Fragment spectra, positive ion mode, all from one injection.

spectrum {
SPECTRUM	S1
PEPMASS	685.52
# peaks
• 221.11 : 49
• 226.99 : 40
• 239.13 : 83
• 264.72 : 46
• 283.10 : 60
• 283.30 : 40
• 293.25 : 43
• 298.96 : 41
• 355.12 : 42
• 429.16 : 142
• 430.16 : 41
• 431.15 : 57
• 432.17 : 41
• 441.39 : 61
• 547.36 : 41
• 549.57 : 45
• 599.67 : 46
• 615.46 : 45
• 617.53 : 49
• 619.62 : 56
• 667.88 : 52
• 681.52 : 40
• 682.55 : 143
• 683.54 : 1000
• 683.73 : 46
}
Reads as inorganic or metal-containing ion. A better scan would help confirm this. Confidence 0.75. Elutes at 12.2 min.

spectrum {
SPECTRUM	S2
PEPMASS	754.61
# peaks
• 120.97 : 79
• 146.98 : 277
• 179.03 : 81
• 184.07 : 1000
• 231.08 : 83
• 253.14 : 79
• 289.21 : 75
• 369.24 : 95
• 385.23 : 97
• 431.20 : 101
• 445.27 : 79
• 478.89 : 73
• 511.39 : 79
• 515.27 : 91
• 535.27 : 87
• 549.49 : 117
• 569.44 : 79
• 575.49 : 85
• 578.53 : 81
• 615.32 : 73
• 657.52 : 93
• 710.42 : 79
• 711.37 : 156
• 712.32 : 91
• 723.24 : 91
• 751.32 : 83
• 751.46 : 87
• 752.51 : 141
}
A weak lead: PC O-36:2, C44H86NO7P, [M+H-H2O]+. Confidence 0.58. Elutes at 9.3 min.

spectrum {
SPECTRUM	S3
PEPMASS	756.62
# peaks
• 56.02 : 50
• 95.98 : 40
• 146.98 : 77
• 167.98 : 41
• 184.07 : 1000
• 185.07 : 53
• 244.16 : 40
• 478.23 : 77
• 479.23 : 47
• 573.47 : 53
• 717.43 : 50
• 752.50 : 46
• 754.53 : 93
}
A weak lead: PC O-36:1, C44H88NO7P, [M+H-H2O]+. Confidence 0.56. Elutes at 9.8 min.

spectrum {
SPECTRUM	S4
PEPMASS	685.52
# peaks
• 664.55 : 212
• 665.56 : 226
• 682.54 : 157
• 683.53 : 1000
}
Reads as inorganic or metal-containing ion. Confidence 0.80. Elutes at 12.3 min.

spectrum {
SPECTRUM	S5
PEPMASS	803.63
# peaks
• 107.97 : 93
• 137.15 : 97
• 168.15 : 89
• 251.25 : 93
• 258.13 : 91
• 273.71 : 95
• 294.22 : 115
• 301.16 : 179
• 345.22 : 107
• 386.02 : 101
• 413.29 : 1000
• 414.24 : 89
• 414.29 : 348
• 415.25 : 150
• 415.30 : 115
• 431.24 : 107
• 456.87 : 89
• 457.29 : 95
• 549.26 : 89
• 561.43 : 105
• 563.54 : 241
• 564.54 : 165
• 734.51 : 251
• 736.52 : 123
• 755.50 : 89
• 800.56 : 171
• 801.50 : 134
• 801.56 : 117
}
A weak lead: PC 36:2, C44H84NO8P, [M+NH4]+. Confidence 0.56. Elutes at 10.2 min.

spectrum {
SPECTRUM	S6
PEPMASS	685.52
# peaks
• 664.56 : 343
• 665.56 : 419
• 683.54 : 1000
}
Reads as inorganic or metal-containing ion. Confidence 0.80. Elutes at 12.3 min.

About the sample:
Organism or sample type: Pseudomonas
Acquired on: maXis
Study design: Pseudomonas isolates from human cystic fibrosis lungs were cultured and extracted with ethyl acetate or methanol for metabolomics. Controls are solvent or medium blanks. The design compares extraction solvents across isolates.
Preparation in this study: Bacterial cultures extracted with ethyl acetate or methanol; LC-MS on a maXis qTOF.
Extract: ethyl acetate
Title: Pseudomonas Isolates HumanLung CF
